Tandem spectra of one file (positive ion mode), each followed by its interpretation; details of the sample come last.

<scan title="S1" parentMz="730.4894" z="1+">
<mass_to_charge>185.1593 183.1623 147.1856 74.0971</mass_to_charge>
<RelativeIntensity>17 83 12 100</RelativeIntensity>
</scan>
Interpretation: Candidate ion formulas, none certain: C42H68NO9+ (score 0.62, explains 61%). The first would be C42H67NO9 as [M+H]+. Fragments with one fitting formula: 74.0971 C4H12N+. Retention time: 1.3 min.

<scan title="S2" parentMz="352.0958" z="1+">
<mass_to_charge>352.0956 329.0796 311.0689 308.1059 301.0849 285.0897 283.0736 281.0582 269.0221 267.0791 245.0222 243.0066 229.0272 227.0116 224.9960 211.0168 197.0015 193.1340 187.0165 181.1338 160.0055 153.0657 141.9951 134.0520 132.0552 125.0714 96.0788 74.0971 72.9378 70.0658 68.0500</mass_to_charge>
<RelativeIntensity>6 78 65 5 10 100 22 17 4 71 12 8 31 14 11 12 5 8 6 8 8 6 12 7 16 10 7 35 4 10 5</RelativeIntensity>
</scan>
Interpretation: Reads as iron adduct ion (FeC14H22N3O4+). Confidence 0.89. Retention time: 1.5 min.

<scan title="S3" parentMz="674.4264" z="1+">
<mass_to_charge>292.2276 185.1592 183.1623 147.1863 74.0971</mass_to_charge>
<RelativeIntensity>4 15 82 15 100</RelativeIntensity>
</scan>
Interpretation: Candidate ion formulas, none certain: C38H60NO9+ (score 0.55, explains 71%). The first would be C38H59NO9 as [M+H]+. Under C38H60NO9+: fragment formulas: 292.2276 C18H30NO2+, 74.0971 C4H12N+. Retention time: 1.7 min.

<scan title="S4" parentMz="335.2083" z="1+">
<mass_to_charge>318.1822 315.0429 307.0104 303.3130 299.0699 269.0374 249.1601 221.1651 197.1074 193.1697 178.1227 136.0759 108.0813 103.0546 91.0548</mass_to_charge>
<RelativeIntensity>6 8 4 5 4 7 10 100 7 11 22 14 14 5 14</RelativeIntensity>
<assignment>"C17H24N3O3+ (NH3 lost)" "" "" "" "" "" "C14H21N2O2+ (C3H6N2O lost)" "C13H21N2O+ (C4H6N2O2 lost)" "" "C12H21N2+ (C5H6N2O3 lost)" "C11H16NO+ (C6H11N3O2 lost)" "C8H10NO+ (C9H17N3O2 lost)" "C7H10N+" "C8H7+" "C7H7+"</assignment>
</scan>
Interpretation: Tentative composition C17H27N4O3+. Confidence 0.76. Retention time: 1.5 min.

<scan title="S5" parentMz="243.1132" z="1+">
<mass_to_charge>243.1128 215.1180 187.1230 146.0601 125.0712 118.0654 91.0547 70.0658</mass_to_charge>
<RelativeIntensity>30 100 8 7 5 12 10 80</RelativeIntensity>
<assignment>"C14H15N2O2+ precursor" "C13H15N2O+ (CO lost)" "C12H15N2+ (C2O2 lost)" "C9H8NO+ (C5H7NO lost)" "C6H9N2O+ (C8H6O lost)" "C8H8N+ (C6H7NO2 lost)" "C7H7+ (C7H8N2O2 lost)" "C4H8N+ (C10H7NO2 lost)"</assignment>
</scan>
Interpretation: Ion C14H15N2O2+, likely [M+H]+ of C14H14N2O2; structure open. Confidence 0.82. Retention time: 1.6 min.
Possible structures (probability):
- 29% O=C1NC(=Cc2ccccc2)C(=O)N2CCCC12 as [M+H]+
- 4% O=C1NC(C(O)c2ccccc2)C(=O)N2CCCC12 as [M+H-H2O]+
- 67% something else

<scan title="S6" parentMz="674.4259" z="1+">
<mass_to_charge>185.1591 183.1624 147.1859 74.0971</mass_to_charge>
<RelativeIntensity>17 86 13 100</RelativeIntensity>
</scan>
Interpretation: Candidate ion formulas, none certain: C38H60NO9+ (score 0.38, explains 67%). Fragments with one fitting formula: 74.0971 C4H12N+. Retention time: 1.6 min.

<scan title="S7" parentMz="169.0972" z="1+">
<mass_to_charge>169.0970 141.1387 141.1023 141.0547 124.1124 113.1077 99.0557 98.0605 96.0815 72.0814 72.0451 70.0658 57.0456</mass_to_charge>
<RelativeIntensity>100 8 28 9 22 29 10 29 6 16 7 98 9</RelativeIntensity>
<assignment>"C8H13N2O2+ precursor" "" "C7H13N2O+ (CO lost)" "" "" "C6H13N2+ (C2O2 lost)" "C4H7N2O+ (C4H6O lost)" "C5H8NO+ (C3H5NO lost)" "C6H10N+ (C2H3NO2 lost)" "C4H10N+ (C4H3NO2 lost)" "C3H6NO+ (C5H7NO lost)" "C4H8N+ (C4H5NO2 lost)" "C2H5N2+ (C6H8O2 lost)"</assignment>
</scan>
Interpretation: [M+H]+ of C8H12N2O2; best candidate, uncertain: Cyclo(-Ala-Pro), CC1N=C(O)C2CCCN2C1=O. Confidence 0.64. Retention time: 1.3 min.
Possible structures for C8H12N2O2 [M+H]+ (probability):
- 64% Cyclo(-Ala-Pro), CC1N=C(O)C2CCCN2C1=O
- 3% 3-methyl-6-propan-2-ylidenepiperazine-2,5-dione, CC(C)=C1NC(=O)C(C)NC1=O
- 33% something else

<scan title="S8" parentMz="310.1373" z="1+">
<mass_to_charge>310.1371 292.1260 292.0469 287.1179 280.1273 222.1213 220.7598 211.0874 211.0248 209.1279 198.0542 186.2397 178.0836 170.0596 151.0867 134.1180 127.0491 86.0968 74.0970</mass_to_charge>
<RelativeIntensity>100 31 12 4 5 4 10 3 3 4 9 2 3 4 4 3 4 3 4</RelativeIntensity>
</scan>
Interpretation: Tentative composition C12H21N3NaO5+. Retention time: 1.4 min.

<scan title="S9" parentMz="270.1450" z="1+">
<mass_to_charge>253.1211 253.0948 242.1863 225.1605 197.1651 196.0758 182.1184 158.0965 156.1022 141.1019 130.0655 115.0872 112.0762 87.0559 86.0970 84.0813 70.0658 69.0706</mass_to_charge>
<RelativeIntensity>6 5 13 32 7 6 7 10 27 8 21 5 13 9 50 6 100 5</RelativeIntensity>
<assignment>"" "" "" "" "" "" "C10H16NO2+ (C2H4N2O2 lost)" "C11H12N+ (CH8N2O4 lost)" "C8H14NO2+ (C4H6N2O2 lost)" "C7H13N2O+ (C5H7NO3 lost)" "C9H8N+ (C3H12N2O4 lost)" "C5H11N2O+ (C7H9NO3 lost)" "C6H10NO+ (C6H10N2O3 lost)" "C3H7N2O+ (C9H13NO3 lost)" "C5H12N+ (C7H8N2O4 lost)" "C5H10N+ (C7H10N2O4 lost)" "C4H8N+" "C5H9+"</assignment>
</scan>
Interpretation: Tentative composition C12H20N3O4+. Confidence 0.51. Retention time: 1.4 min.

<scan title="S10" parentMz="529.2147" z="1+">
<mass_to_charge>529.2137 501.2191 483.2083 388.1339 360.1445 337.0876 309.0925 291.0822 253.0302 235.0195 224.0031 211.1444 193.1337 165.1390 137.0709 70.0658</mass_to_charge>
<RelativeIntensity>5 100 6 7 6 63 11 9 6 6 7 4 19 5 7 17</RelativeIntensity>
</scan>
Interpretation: Fragments with one fitting formula: 165.1390 C10H17N2+, 137.0709 C7H9N2O+. Retention time: 1.6 min.

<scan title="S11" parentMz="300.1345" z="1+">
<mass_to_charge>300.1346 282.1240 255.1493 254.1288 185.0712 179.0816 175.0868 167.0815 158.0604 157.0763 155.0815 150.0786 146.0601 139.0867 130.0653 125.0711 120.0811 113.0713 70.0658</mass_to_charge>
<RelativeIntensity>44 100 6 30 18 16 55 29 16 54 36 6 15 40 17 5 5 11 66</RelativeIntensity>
<assignment>"C16H18N3O3+ precursor" "C16H16N3O2+ (H2O lost)" "" "C15H16N3O+ (CH2O2 lost)" "C11H9N2O+ (C5H9NO2 lost)" "C9H11N2O2+ (C7H7NO lost)" "C10H11N2O+ (C6H7NO2 lost)" "C8H11N2O2+ (C8H7NO lost)" "C10H8NO+ (C6H10N2O2 lost)" "C10H9N2+ (C6H9NO3 lost)" "C7H11N2O2+ (C9H7NO lost)" "" "C9H8NO+ (C7H10N2O2 lost)" "C7H11N2O+ (C9H7NO2 lost)" "C9H8N+ (C7H10N2O3 lost)" "C6H9N2O+ (C10H9NO2 lost)" "C8H10N+ (C8H8N2O3 lost)" "C5H9N2O+ (C11H9NO2 lost)" "C4H8N+"</assignment>
</scan>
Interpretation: [M+H]+ of C16H17N3O3; a weak lead is O=C1C2CC3(O)c4ccccc4NC3N2C(=O)C2CCCN12 or something close to it. Confidence 0.53. Retention time: 1.6 min.
Possible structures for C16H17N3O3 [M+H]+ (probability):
- 53% O=C1C2CC3(O)c4ccccc4NC3N2C(=O)C2CCCN12
- 47% something else

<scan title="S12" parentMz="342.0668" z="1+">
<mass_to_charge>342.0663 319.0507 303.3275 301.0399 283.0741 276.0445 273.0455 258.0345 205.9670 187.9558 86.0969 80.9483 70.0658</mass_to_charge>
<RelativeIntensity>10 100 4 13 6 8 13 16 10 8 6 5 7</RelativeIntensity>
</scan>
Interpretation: Reads as metal adduct ion. Confidence 0.69. Retention time: 1.6 min.

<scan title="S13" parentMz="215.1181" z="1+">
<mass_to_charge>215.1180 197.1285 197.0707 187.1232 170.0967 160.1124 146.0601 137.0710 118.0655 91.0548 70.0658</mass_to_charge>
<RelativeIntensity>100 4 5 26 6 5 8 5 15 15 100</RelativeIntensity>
<assignment>"C13H15N2O+ precursor" "" "" "C12H15N2+ (CO lost)" "C12H12N+ (CH3NO lost)" "C11H14N+ (C2HNO lost)" "C9H8NO+ (C4H7N lost)" "C7H9N2O+ (C6H6 lost)" "C8H8N+ (C5H7NO lost)" "C7H7+ (C6H8N2O lost)" "C4H8N+ (C9H7NO lost)"</assignment>
</scan>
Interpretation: Ion C13H15N2O+, likely [M+H]+ of C13H14N2O; structure open. Confidence 0.75. Retention time: 1.8 min.
Possible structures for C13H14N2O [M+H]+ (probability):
- 9% C#Cc1ccccc1NC(=O)C1CCCN1 (in silico)
- 4% O=C1NC(=Cc2ccccc2)N2CCCC12 (in silico)
- 87% something else

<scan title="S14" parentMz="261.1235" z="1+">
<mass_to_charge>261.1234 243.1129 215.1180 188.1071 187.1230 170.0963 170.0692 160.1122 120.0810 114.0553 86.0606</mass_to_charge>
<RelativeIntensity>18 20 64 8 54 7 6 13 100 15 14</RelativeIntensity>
<assignment>"C14H17N2O3+ precursor" "C14H15N2O2+ (H2O lost)" "C13H15N2O+ (CH2O2 lost)" "C12H14NO+ (C2H3NO2 lost)" "C12H15N2+ (C2H2O3 lost)" "C12H12N+ (C2H5NO3 lost)" "" "C11H14N+ (C3H3NO3 lost)" "C8H10N+ (C6H7NO3 lost)" "C5H8NO2+ (C9H9NO lost)" "C4H8NO+ (C10H9NO2 lost)"</assignment>
</scan>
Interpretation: Likely cyclo(-L-Phe-D-6-Hyp), O=C1C(Cc2ccccc2)N=C(O)C2(O)CCCN12 or a close isomer (C14H16N2O3, [M+H]+). Confidence 0.73. Retention time: 1.5 min.
Possible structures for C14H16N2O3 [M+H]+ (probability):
- 30% cyclo(Phe-4-Hyp), O=C1C(Cc2ccccc2)N=C(O)C2CC(O)CN12
- 22% cyclo(-L-Phe-D-6-Hyp), O=C1C(Cc2ccccc2)N=C(O)C2(O)CCCN12
- 8% O=C1NC(Cc2ccccc2)C(=O)N2CCC(O)C12
- 6% 3S-hydroxylcyclo(S-Pro-S-Phe), O=C1NC(Cc2ccccc2)C(=O)N2C(O)CCC12
- 34% something else

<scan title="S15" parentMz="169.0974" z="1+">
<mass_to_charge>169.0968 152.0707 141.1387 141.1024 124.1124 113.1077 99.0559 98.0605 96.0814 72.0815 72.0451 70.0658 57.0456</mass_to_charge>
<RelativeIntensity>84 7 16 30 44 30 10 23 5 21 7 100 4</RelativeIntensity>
<assignment>"C8H13N2O2+ precursor" "C8H10NO2+ (NH3 lost)" "" "C7H13N2O+ (CO lost)" "" "C6H13N2+ (C2O2 lost)" "C4H7N2O+ (C4H6O lost)" "C5H8NO+ (C3H5NO lost)" "C6H10N+ (C2H3NO2 lost)" "C4H10N+ (C4H3NO2 lost)" "C3H6NO+ (C5H7NO lost)" "C4H8N+ (C4H5NO2 lost)" "C2H5N2+ (C6H8O2 lost)"</assignment>
</scan>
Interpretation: [M+H]+ of C8H12N2O2; best candidate, uncertain: Cyclo(-Ala-Pro), CC1N=C(O)C2CCCN2C1=O. Confidence 0.64. Retention time: 1.2 min.
Possible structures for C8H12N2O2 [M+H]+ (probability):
- 64% Cyclo(-Ala-Pro), CC1N=C(O)C2CCCN2C1=O
- 3% 3-methyl-6-propan-2-ylidenepiperazine-2,5-dione, CC(C)=C1NC(=O)C(C)NC1=O
- 33% something else

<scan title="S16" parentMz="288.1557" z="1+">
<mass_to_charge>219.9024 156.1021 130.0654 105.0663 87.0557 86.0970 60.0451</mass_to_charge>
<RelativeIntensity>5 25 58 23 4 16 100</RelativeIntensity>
<assignment>"" "C8H14NO2+ (C4H8N2O3 lost)" "C9H8N+ (C3H14N2O5 lost)" "C3H9N2O2+ (C9H13NO3 lost)" "C3H7N2O+" "C5H12N+" "C2H6NO+"</assignment>
</scan>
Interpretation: Tentative composition C12H22N3O5+. Another ion of the same compound would help confirm this. Confidence 0.84. Retention time: 1.4 min.

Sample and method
Organism: Bacillus subtilis
Treatment: sulfadimethoxine
Title: ChemProp2-Xenobiotic Metabolism
Tags: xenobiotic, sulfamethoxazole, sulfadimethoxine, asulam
